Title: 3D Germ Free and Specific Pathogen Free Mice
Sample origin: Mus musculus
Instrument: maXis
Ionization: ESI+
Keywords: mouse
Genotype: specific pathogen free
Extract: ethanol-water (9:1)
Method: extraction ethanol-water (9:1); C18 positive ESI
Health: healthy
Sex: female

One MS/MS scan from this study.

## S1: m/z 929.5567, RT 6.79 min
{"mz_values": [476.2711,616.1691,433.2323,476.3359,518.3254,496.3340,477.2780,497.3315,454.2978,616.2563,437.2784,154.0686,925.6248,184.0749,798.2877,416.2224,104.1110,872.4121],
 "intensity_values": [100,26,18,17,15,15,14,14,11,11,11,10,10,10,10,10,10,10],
 "annotation": ["","","","","C26H49NO7P+","","","","","","","","","","","","",""]}
Call: Tentative composition C42H88N2NaO14P2+. Another ion of the same compound would help confirm this. Estimated probability 0.78.
